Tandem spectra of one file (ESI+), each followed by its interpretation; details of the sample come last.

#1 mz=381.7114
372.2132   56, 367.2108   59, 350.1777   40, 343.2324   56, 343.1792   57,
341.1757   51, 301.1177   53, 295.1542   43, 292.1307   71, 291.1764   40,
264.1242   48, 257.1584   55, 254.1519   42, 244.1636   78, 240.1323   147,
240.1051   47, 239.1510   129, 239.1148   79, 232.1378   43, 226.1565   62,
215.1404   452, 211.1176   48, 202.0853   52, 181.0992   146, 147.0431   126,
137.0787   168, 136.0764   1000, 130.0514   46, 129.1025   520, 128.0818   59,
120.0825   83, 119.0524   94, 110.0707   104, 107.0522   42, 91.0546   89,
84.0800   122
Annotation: By mass alone: 136.0764 C8H10NO+, 128.0818 C5H10N3O+, 110.0707 C5H8N3+, 91.0546 C7H7+, 84.0800 C5H10N+. Formula: undetermined. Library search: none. Eluted at 1.7 min.

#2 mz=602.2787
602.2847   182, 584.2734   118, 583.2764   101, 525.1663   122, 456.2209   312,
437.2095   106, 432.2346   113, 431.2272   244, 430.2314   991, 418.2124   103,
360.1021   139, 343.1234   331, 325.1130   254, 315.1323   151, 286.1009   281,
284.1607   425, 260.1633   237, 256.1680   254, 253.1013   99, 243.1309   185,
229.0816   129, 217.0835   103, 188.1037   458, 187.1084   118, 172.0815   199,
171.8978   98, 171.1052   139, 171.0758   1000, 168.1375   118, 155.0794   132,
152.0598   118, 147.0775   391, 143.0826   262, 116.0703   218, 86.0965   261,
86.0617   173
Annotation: Ion C24H40N7O11+, likely [M+H]+ of C24H39N7O11; structure open. Likely class: Carboxylic acids and derivatives. A better scan would help confirm this. Eluted at 1.6 min.
Peak formulas, by exact mass: 86.0965 C5H12N+; 116.0703 C5H10NO2+; 143.0826 C6H11N2O2+; 147.0775 C5H11N2O3+; 155.0794 C5H9N5O+•; 171.0758 C7H11N2O3+; 171.1052 C12H13N+•; 187.1084 C8H15N2O3+; 188.1037 C7H14N3O3+; 217.0835 C9H9N6O+; 229.0816 C9H13N2O5+; 243.1309 C6H19N4O6+; 456.2209 C18H30N7O7+; 602.2847 precursor

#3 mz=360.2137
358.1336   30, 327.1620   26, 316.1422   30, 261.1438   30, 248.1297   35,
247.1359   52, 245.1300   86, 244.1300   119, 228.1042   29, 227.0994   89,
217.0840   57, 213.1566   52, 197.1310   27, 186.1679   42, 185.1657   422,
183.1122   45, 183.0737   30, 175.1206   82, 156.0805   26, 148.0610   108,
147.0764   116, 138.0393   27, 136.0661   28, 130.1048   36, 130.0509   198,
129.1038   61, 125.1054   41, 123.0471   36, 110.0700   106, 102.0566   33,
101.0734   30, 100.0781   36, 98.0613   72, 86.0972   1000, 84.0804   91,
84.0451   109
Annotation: Tentatively Leu-Val-Glu, CC(C)CC(N)C(=O)NC(C(=O)NC(CCC(=O)O)C(=O)O)C(C)C or a related isomer (C16H29N3O6, [M+H]+). Eluted at 1.6 min.
Structure candidates for C16H29N3O6 [M+H]+, most likely first: Leu-Val-Glu, CC(C)CC(N)C(=O)NC(C(=O)NC(CCC(=O)O)C(=O)O)C(C)C 0.29; Ile-Val-Glu, CCC(C)C(N)C(=O)NC(C(=O)NC(CCC(=O)O)C(=O)O)C(C)C 0.13; something else 0.58
Peak formulas, by exact mass: 84.0451 C4H6NO+; 84.0804 C5H10N+; 86.0972 C5H12N+; 130.0509 C5H8NO3+; 147.0764 C5H11N2O3+; 148.0610 C5H10NO4+; 183.1122 C9H15N2O2+; 185.1657 C10H21N2O+; 244.1300 C10H18N3O4+; 245.1300 C14H17N2O2+

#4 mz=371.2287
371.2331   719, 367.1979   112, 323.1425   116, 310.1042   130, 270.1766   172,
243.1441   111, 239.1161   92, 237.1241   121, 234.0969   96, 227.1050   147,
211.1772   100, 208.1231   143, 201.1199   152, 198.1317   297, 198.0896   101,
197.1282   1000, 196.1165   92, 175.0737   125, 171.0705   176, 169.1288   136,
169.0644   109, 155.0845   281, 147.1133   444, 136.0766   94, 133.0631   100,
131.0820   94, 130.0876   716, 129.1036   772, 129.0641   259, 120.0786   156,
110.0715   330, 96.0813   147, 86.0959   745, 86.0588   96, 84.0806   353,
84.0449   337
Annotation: By mass alone: 136.0766 C8H10NO+, 96.0813 C6H10N+, 86.0959 C5H12N+, 84.0806 C5H10N+, 84.0449 C4H6NO+. Formula: undetermined. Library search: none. Eluted at 1.7 min.

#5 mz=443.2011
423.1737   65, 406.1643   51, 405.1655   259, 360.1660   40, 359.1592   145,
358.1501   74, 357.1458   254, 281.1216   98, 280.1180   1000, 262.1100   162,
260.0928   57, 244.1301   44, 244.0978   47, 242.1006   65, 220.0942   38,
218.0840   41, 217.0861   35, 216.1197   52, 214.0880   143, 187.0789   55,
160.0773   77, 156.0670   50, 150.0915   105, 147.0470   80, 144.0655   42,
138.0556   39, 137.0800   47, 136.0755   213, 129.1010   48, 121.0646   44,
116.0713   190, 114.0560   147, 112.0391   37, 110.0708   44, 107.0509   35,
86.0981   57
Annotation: Ion C20H31N2O9+, likely [M+H]+ of C20H30N2O9; structure open. Eluted at 1.6 min.
Structure candidates for C20H30N2O9 [M+H]+, most likely first: CC(C)C(NC(=O)C(Cc1ccc(O)cc1)NCC(=O)C(O)C(O)C(O)CO)C(=O)O (in silico) 0.06; CC(C)C(NC(=O)C(Cc1ccc(O)cc1)NCC1(O)OC(CO)C(O)C1O)C(=O)O (in silico) 0.05; something else 0.89
Peak formulas, by exact mass: 114.0560 C5H8NO2+; 116.0713 C5H10NO2+; 121.0646 C8H9O+; 136.0755 C8H10NO+; 144.0655 C6H10NO3+; 150.0915 C9H12NO+; 262.1100 C17H14N2O+•; 280.1180 C14H18NO5+; 357.1458 C19H21N2O5+ (CH10O4 lost); 359.1592 C19H23N2O5+ (CH8O4 lost)

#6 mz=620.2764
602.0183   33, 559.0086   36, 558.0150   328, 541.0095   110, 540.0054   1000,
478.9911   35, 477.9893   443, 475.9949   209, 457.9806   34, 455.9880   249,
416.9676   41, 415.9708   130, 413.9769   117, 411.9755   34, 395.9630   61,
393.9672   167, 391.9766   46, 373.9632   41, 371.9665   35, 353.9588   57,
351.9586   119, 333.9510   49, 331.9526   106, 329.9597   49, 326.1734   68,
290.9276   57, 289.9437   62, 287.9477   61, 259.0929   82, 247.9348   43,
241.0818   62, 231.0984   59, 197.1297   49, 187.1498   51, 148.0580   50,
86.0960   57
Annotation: Ion formula C25H42N5O13+; adduct and structure open. A better scan would help confirm this. Some main peaks are unassigned, so the spectrum may be mixed. Eluted at 1.7 min.

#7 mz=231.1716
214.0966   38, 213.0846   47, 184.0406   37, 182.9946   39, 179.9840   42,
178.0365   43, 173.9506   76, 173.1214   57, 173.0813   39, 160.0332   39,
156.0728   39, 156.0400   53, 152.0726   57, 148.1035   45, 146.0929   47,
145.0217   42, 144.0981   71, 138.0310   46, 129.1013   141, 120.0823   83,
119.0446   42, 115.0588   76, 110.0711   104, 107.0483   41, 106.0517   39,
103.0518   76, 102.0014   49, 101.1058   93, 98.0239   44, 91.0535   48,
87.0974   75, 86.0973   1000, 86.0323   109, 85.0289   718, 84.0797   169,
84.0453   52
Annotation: Tentatively ValylIsoleucine, CCC(C)C(NC(=O)C(N)C(C)C)C(=O)O or a related isomer (C11H22N2O3, [M+H]+). Likely class: Carboxylic acids and derivatives. A better scan would help confirm this. Eluted at 1.6 min.
Peak formulas, by exact mass: 84.0453 C4H6NO+; 85.0289 C4H5O2+; 86.0973 C5H12N+; 91.0535 C7H7+; 98.0239 C4H4NO2+; 107.0483 C7H7O+; 119.0446 C3H7N2O3+

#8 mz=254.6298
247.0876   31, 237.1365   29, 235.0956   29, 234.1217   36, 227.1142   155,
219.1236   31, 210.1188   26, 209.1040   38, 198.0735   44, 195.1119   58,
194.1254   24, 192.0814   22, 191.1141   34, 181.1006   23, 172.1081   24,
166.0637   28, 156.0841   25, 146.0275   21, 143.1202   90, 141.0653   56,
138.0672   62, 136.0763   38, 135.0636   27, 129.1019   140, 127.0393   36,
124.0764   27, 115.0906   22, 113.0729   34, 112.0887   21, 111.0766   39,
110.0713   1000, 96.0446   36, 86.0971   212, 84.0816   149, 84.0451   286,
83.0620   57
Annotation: Formula: undetermined. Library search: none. Eluted at 1.6 min.

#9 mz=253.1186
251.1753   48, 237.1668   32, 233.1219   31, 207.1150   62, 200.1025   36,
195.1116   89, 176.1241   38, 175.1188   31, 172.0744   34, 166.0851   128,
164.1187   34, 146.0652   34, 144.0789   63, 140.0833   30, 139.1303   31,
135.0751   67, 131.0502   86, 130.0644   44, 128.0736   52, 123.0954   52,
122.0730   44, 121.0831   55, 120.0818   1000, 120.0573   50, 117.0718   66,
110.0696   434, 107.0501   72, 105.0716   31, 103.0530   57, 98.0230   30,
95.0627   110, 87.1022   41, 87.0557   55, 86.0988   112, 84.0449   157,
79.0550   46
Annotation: Ion C12H17N2O4+, likely [M+H]+ of C12H16N2O4; structure open. Likely class: Carboxylic acids and derivatives. Eluted at 1.7 min.
Peak formulas, by exact mass: 79.0550 C6H7+; 84.0449 C4H6NO+; 87.0557 C3H7N2O+; 107.0501 C7H7O+; 120.0818 C8H10N+; 130.0644 C9H8N+; 131.0502 C9H7O+

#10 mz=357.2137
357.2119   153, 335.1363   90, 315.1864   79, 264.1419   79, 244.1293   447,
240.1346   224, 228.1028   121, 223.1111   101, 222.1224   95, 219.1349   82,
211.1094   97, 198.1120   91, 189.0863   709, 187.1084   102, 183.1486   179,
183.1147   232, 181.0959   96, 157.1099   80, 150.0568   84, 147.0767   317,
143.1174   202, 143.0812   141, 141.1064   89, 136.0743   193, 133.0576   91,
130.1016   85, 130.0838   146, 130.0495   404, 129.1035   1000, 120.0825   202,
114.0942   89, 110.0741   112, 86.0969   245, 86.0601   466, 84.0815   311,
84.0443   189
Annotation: Ion formula C16H29N4O5+; adduct and structure open. A better scan would help confirm this. Eluted at 1.5 min.
Peak formulas, by exact mass: 84.0443 C4H6NO+; 84.0815 C5H10N+; 86.0601 C4H8NO+; 86.0969 C5H12N+; 130.0495 C5H8NO3+; 136.0743 C6H8N4+•; 143.0812 C6H11N2O2+; 143.1174 C7H15N2O+; 147.0767 C5H11N2O3+; 183.1486 C10H19N2O+; 187.1084 C8H15N2O3+; 189.0863 C7H13N2O4+; 198.1120 C10H16NO3+; 219.1349 C9H19N2O4+; 223.1111 C14H13N3+•; 228.1028 C14H14NO2+; 240.1346 C11H18N3O3+; 244.1293 C10H18N3O4+; 357.2119 precursor

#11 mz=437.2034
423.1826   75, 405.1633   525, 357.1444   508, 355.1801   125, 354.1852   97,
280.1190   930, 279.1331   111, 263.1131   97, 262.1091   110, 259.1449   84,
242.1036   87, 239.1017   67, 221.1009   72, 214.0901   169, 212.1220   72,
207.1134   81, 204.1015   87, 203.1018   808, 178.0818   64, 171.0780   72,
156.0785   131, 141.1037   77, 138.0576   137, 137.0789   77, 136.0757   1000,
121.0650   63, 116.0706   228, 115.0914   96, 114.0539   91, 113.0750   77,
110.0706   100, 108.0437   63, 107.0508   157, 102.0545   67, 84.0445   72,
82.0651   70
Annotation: Ion C20H29N4O7+, likely [M+H]+ of C20H28N4O7; structure open. Eluted at 1.5 min.
Peak formulas, by exact mass: 82.0651 C5H8N+; 84.0445 C4H6NO+; 102.0545 C4H8NO2+; 108.0437 C6H6NO+; 110.0706 C5H8N3+; 116.0706 C5H10NO2+; 121.0650 C8H9O+; 136.0757 C8H10NO+; 178.0818 C5H12N3O4+; 203.1018 C8H15N2O4+; 204.1015 C12H14NO2+; 207.1134 C11H15N2O2+; 239.1017 C11H15N2O4+; 242.1036 C11H16NO5+; 259.1449 C15H19N2O2+; 262.1091 C14H16NO4+; 279.1331 C14H19N2O4+; 280.1190 C14H18NO5+; 357.1444 C19H21N2O5+ (CH8N2O2 lost)

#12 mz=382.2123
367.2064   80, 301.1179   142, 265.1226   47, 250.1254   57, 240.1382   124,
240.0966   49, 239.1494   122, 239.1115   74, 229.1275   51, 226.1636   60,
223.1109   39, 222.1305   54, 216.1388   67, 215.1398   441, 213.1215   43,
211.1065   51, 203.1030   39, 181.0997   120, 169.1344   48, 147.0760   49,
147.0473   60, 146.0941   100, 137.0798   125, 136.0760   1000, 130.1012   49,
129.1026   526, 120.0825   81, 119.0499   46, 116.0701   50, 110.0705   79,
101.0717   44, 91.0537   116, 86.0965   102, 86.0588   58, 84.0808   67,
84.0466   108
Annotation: By mass alone: 136.0760 C8H10NO+, 129.1026 C6H13N2O+, 116.0701 C5H10NO2+, 110.0705 C5H8N3+, 91.0537 C7H7+, 86.0965 C5H12N+, 84.0808 C5H10N+. Formula: undetermined. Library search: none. Eluted at 1.7 min.

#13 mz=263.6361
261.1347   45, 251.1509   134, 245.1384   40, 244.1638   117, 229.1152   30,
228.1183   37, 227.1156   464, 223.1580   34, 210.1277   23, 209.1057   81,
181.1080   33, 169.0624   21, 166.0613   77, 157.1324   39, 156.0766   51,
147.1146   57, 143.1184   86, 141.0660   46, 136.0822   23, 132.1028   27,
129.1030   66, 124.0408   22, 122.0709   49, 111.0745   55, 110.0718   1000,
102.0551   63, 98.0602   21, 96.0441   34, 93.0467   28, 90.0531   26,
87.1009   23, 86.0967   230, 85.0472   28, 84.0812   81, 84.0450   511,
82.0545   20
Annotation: Formula: undetermined. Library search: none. Eluted at 1.5 min.

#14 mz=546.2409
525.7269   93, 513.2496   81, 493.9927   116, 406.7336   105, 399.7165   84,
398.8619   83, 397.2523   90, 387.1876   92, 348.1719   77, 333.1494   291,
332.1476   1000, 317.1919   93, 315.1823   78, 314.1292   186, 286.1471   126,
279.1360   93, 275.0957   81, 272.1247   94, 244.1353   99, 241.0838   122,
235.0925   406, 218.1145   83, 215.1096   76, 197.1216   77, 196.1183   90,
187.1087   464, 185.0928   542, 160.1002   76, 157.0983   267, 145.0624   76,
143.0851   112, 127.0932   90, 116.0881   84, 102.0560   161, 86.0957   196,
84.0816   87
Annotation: Tentative composition C22H36N5O11+. Eluted at 1.7 min.
Peak formulas, by exact mass: 84.0816 C5H10N+; 86.0957 C5H12N+; 102.0560 C4H8NO2+; 143.0851 C11H11+; 157.0983 C7H13N2O2+; 185.0928 C8H13N2O3+; 187.1087 C8H15N2O3+; 218.1145 C8H16N3O4+; 235.0925 C8H15N2O6+; 241.0838 C13H11N3O2+•; 272.1247 C11H18N3O5+; 314.1292 C8H20N5O8+

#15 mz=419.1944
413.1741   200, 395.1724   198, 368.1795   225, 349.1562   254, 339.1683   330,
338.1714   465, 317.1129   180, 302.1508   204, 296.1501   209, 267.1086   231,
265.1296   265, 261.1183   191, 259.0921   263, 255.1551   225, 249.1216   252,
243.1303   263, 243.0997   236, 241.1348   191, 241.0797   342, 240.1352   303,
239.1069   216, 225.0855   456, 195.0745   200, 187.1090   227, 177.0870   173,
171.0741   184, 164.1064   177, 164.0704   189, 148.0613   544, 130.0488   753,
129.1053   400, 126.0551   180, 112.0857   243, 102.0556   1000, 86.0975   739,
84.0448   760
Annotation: By mass alone: 102.0556 C4H8NO2+, 86.0975 C5H12N+, 84.0448 C4H6NO+. Formula: undetermined. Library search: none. Eluted at 1.5 min.

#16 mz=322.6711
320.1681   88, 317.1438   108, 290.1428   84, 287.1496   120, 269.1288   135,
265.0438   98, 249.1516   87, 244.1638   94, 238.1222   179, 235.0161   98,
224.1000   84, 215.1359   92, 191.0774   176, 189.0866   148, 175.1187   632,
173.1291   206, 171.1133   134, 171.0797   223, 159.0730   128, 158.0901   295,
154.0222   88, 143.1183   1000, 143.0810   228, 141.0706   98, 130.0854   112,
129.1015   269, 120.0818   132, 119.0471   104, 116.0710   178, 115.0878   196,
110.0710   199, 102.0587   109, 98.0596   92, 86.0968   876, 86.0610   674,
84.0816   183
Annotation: By mass alone: 120.0818 C8H10N+, 116.0710 C5H10NO2+, 110.0710 C5H8N3+, 86.0968 C5H12N+, 86.0610 C4H8NO+, 84.0816 C5H10N+. Formula: undetermined. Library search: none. Eluted at 1.5 min.

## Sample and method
Source given for the study: multiple bacteria species
Mass spectrometer: maXis
Study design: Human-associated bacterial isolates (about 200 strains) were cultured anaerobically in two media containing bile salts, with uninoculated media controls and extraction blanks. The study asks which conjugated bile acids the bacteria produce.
Time: 72 h anaerobic incubation
Extract: methanol
Method: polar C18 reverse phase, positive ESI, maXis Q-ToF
Material: bacterial culture
Medium: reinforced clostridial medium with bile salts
Strain: Bacteroides sp. 4_1_36
Title: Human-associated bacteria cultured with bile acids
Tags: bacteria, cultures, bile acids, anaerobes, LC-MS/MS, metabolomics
